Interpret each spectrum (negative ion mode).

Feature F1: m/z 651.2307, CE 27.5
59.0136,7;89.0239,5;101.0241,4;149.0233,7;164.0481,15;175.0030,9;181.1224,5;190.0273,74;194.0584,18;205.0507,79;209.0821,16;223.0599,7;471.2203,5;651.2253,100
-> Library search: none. Formula candidates: C32H35N4O11-, score 0.08. Small ions: 101.0241 C4H5O3-, 89.0239 C3H5O3-, 59.0136 C2H3O2-.

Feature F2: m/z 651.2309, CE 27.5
59.0138,53 "C2H3O2-";71.0138,39 "C3H3O2-";73.0295,15 "C3H5O2-";89.0244,100 "C3H5O3-";99.0087,33 "C4H3O3-";101.0244,27 "C4H5O3-";113.0244,7 "C5H5O3-";125.0241,4 "C6H5O3-";131.0348,8 "C5H7O4-";149.0455,28 "C5H9O5-";191.0556,12 "C7H11O6-";221.0664,5 "C8H13O7-";251.0772,5 "C9H15O8-";311.0971,4;651.2303,92 "C31H39O15- precursor"
-> [M-H]- of C31H40O15; a weak lead is COc1cc(C2OCC3C(c4ccc(OC5OC(COC6OCC(O)(CO)C6O)C(O)C(O)C5O)c(OC)c4)OCC23)ccc1O or something close to it. (p = 0.53).
Candidates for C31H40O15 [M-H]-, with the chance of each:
- COc1cc(C2OCC3C(c4ccc(OC5OC(COC6OCC(O)(CO)C6O)C(O)C(O)C5O)c(OC)c4)OCC23)ccc1O 53%
- something else 47%

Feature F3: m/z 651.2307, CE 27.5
59.0138,20 "C2H3O2-";71.0139,17 "C3H3O2-";72.9931,21 "C2HO3-";85.0295,11 "C4H5O2-";89.0245,16 "C3H5O3-";101.0243,9 "C4H5O3-";113.0244,15 "C5H5O3-";119.0348,5 "C4H7O4-";127.1131,6 "C8H15O-";133.0662,5 "C9H9O-";149.0605,10 "C9H9O2-";152.0481,6;167.0714,11 "C9H11O3-";203.1291,19 "C10H19O4-";207.0664,80 "C11H11O4-";329.1249,11 "C15H21O8-";443.1565,100 "C20H27O11-";445.3003,4;651.2369,16 "C31H39O15- precursor"
-> Tentative composition C31H39O15-. (p = 0.75).

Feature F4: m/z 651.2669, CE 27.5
134.0375,17 "C8H6O2-•";149.0607,11 "C9H9O2-";150.0321,30 "C8H6O3-•";151.0399,13 "C8H7O3-";161.0243,28 "C9H5O3-";165.0556,76 "C9H9O3-";175.0400,49 "C10H7O3-";176.0478,15 "C10H8O3-•";181.0508,11 "C9H9O4-";191.0715,47 "C11H11O3-";193.0507,67 "C10H9O4-";195.0663,31 "C10H11O4-";207.0658,11 "C11H11O4-";235.0612,60 "C12H11O5-";341.1032,14 "C19H17O6-";361.1301,16 "C19H21O7-";376.1529,34 "C20H24O7-•";389.1248,15 "C20H21O8-";391.1772,100 "C21H27O7-";455.1567,22 "C21H27O11- (loss of C11H16O3)";491.1557,14 "C24H27O11- (loss of C8H16O3)";553.2305,11 "C27H37O12- (loss of C5H6O2)"
-> Tentative composition C32H43O14-. (p = 0.84).

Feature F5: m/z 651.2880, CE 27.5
59.0138,31 "C2H3O2-";71.0138,18 "C3H3O2-";73.0293,3 "C3H5O2-";85.0292,4 "C4H5O2-";89.0244,17 "C3H5O3-";101.0244,12 "C4H5O3-";113.0244,9 "C5H5O3-";119.0348,4 "C4H7O4-";137.0246,3 "C7H5O3-";161.0453,2 "C6H9O5-";163.1128,5 "C11H15O-";181.1235,45 "C11H17O2-";207.1029,2 "C12H15O3-";225.1132,19 "C12H17O4-";471.2237,31 "C23H35O10- (loss of C6H12O6)";651.2887,100 "C29H47O16- precursor"
-> Tentative composition C29H47O16-. (p = 0.64).

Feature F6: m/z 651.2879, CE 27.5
59.0138,31 "C2H3O2-";71.0138,16 "C3H3O2-";73.0295,3 "C3H5O2-";85.0294,6 "C4H5O2-";89.0244,16 "C3H5O3-";101.0245,12 "C4H5O3-";113.0244,13 "C5H5O3-";119.0351,5 "C4H7O4-";134.0375,9 "C8H6O2-•";137.0244,7 "C7H5O3-";163.1127,5 "C11H15O-";167.1080,4 "C10H15O2-";175.0400,2 "C10H7O3-";181.1235,43 "C11H17O2-";193.0510,13 "C10H9O4-";225.1130,14 "C12H17O4-";229.1077,5 "C11H17O5-";455.1583,11;471.2238,30 "C23H35O10- (loss of C6H12O6)";651.2889,100 "C29H47O16- precursor"
-> Tentative composition C29H47O16-. (p = 0.64).

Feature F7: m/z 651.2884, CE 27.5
59.0138,32 "C2H3O2-";71.0138,26 "C3H3O2-";73.0293,4 "C3H5O2-";83.0138,3 "C4H3O2-";85.0295,8 "C4H5O2-";89.0244,27 "C3H5O3-";101.0242,23 "C4H5O3-";111.0454,3 "C6H7O2-";113.0244,11 "C5H5O3-";119.0353,3 "C4H7O4-";134.0376,10 "C8H6O2-•";137.0246,3 "C7H5O3-";163.1126,4 "C11H15O-";175.0401,9 "C10H7O3-";181.1235,51 "C11H17O2-";191.0570,3 "C7H11O6-";193.0511,19 "C10H9O4-";225.1134,17 "C12H17O4-";455.1558,16;471.2237,22 "C23H35O10- (loss of C6H12O6)";553.1946,3 "C26H33O13- (loss of C3H14O3)";651.2891,100 "C29H47O16- precursor"
-> Tentative composition C29H47O16-. (p = 0.64).

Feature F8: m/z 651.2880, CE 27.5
59.0138,31 "C2H3O2-";71.0138,18 "C3H3O2-";73.0293,3 "C3H5O2-";85.0292,4 "C4H5O2-";89.0244,17 "C3H5O3-";101.0244,12 "C4H5O3-";113.0244,9 "C5H5O3-";119.0348,4 "C4H7O4-";137.0246,3 "C7H5O3-";161.0453,2 "C6H9O5-";163.1128,5 "C11H15O-";181.1235,45 "C11H17O2-";207.1029,2 "C12H15O3-";225.1132,19 "C12H17O4-";471.2237,31 "C23H35O10- (loss of C6H12O6)";651.2887,100 "C29H47O16- precursor"
-> Tentative composition C29H47O16-. (p = 0.64).

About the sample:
Species named by the depositors: Coptis chinensis
Instrument: Q Exactive
Data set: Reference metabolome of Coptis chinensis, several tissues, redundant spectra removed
